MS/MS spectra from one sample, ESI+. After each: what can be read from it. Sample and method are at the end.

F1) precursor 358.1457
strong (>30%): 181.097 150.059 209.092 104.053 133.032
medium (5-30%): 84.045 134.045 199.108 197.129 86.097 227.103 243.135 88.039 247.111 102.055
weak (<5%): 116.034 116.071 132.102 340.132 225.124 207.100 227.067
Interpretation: Best ion formula, uncertain: C15H24N3O5S+. Retention 102 s.
Peaks:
- 247.111: C10H19N2O3S+ (loss of C5H5NO2)
- 243.135: C11H19N2O4+ (loss of C4H5NOS)
- 227.103: C10H15N2O4+ (loss of C5H9NOS)
- 209.092: C10H13N2O3+ (loss of C5H11NO2S)
- 199.108: C9H15N2O3+ (loss of C6H9NO2S)
- 197.129: C10H17N2O2+ (loss of C5H7NO3S)
- 181.097: C9H13N2O2+ (loss of C6H11NO3S)
- 150.059: C5H12NO2S+
- 134.045: C4H8NO4+
- 133.032: C5H9O2S+
- 132.102: C6H14NO2+
- 116.071: C5H10NO2+
- 116.034: C4H6NO3+
- 104.053: C4H10NS+
- 102.055: C4H8NO2+
- 88.039: C3H6NO2+
- 86.097: C5H12N+
- 84.045: C4H6NO+

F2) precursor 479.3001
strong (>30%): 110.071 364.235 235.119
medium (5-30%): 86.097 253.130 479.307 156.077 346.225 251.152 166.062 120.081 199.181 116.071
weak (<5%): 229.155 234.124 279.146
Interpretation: Small ions: 120.081 C8H10N+, 116.071 C5H10NO2+, 86.097 C5H12N+. Often a marker: 86.097 (leucine or isoleucine immonium); isomers are possible. No confident formula. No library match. Retention 104 s.

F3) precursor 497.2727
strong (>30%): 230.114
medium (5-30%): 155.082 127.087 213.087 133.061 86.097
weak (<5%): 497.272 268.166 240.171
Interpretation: Tentatively CCC(C)C(NC(=O)C1CCCN1C(=O)CN)C(=O)N1CCCC1C(=O)NC(CC(N)=O)C(=O)O or a related isomer (C22H36N6O7, [M+H]+). Retention 101 s.
Peaks:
- 497.272: C22H37N6O7+ precursor
- 230.114: C9H16N3O4+
- 213.087: C9H13N2O4+
- 155.082: C7H11N2O2+
- 133.061: C4H9N2O3+
- 127.087: C6H11N2O+
- 86.097: C5H12N+
Candidates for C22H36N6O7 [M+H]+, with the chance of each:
- CCC(C)C(NC(=O)C1CCCN1C(=O)CN)C(=O)N1CCCC1C(=O)NC(CC(N)=O)C(=O)O (0.30)
- CC(C)CC(NC(=O)C1CCCN1C(=O)CN)C(=O)N1CCCC1C(=O)NC(CC(N)=O)C(=O)O (in silico) (0.10)
- something else (0.60)

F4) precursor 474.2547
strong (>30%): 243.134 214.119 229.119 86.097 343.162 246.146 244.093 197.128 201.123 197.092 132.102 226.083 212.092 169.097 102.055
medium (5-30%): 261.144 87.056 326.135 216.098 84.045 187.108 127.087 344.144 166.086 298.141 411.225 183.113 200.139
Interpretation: Best ion formula, uncertain: C20H36N5O8+. Retention 101 s.
Peaks:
- 411.225: C19H31N4O6+ (loss of CH5NO2)
- 344.144: C14H22N3O7+ (loss of C6H14N2O)
- 343.162: C14H23N4O6+ (loss of C6H13NO2)
- 326.135: C14H20N3O6+ (loss of C6H16N2O2)
- 298.141: C13H20N3O5+ (loss of C7H16N2O3)
- 261.144: C11H21N2O5+
- 246.146: C10H20N3O4+
- 244.093: C9H14N3O5+
- 243.134: C11H19N2O4+
- 229.119: C10H17N2O4+
- 226.083: C9H12N3O4+
- 216.098: C8H14N3O4+
- 214.119: C9H16N3O3+
- 201.123: C9H17N2O3+
- 200.139: C9H18N3O2+
- 197.128: C10H17N2O2+
- 197.092: C9H13N2O3+
- 187.108: C8H15N2O3+
- 183.113: C9H15N2O2+
- 169.097: C8H13N2O2+
- 166.086: C9H12NO2+
- 132.102: C6H14NO2+
- 127.087: C6H11N2O+
- 102.055: C4H8NO2+
- 87.056: C3H7N2O+
- 86.097: C5H12N+
- 84.045: C4H6NO+

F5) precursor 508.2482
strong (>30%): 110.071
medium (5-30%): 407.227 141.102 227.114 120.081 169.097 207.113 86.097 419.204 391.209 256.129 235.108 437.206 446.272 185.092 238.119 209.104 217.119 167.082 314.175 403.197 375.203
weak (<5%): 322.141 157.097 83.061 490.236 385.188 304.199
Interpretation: Small ions: 169.097 C8H13N2O2+, 141.102 C7H13N2O+, 120.081 C8H10N+, 86.097 C5H12N+. Often a marker: 120.081 (phenylalanine immonium); isomers are possible. Formula candidates: C25H38N3O6S+ 0.32. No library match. Retention 103 s.

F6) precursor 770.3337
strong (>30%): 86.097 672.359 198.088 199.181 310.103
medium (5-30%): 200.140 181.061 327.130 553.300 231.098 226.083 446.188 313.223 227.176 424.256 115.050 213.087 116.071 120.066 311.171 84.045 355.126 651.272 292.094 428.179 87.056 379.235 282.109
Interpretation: C29H53N7O15P+; most likely C29H52N7O15P as [M+H]+. No structure assigned. Likely class: Carboxylic acids and derivatives. Retention 104 s.
Peaks:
- 672.359: C29H50N7O11+ (loss of H3PO4)
- 313.223: C15H29N4O3+
- 227.176: C12H23N2O2+
- 200.140: C9H18N3O2+
- 199.181: C11H23N2O+
- 198.088: C8H12N3O3+
- 181.061: C8H9N2O3+
- 120.066: C4H10NO3+
- 116.071: C5H10NO2+
- 115.050: C4H7N2O2+
- 87.056: C3H7N2O+
- 86.097: C5H12N+
- 84.045: C4H6NO+

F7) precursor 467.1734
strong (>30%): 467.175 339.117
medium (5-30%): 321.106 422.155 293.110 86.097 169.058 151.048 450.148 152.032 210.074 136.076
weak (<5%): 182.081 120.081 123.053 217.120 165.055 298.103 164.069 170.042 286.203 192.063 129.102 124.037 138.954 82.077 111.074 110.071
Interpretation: Neutral losses: NH3 to 450.148. Small ions: 136.076 C8H10NO+, 86.097 C5H12N+. Often a marker: 86.097 (leucine or isoleucine immonium); isomers are possible. Formula candidates: C18H28N4NaO9+ 0.17. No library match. Retention 101 s.

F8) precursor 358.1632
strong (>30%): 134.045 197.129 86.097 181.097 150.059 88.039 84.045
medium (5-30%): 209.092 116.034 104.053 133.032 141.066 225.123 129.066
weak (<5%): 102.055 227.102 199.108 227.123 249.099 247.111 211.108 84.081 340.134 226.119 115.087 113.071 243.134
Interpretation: C15H24N3O7+; most likely C15H23N3O7 as [M+H]+. No structure assigned. A better scan would help confirm this. Retention 99 s.
Peaks:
- 225.123: C11H17N2O3+ (loss of C4H7NO4)
- 209.092: C10H13N2O3+ (loss of C5H11NO4)
- 197.129: C10H17N2O2+ (loss of C5H7NO5)
- 181.097: C9H13N2O2+ (loss of C6H11NO5)
- 141.066: C6H9N2O2+
- 134.045: C4H8NO4+
- 129.066: C5H9N2O2+
- 116.034: C4H6NO3+
- 88.039: C3H6NO2+
- 86.097: C5H12N+
- 84.045: C4H6NO+
Candidates, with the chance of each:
- CC(C)CC(NC(=O)C1CCC(=O)N1)C(=O)NC(CC(=O)O)C(=O)O as [M+H]+ (in silico) (0.13)
- Glu-Leu-Asp, CC(C)CC(NC(=O)C(N)CCC(=O)O)C(=O)NC(CC(=O)O)C(=O)O as [M+H-H2O]+ (0.04)
- something else (0.83)

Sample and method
The study covers: Pseudomonas, Bacillus
Mass spectrometer: Q Exactive
Time: 48 hours
Project: Pseud Bac timecourse
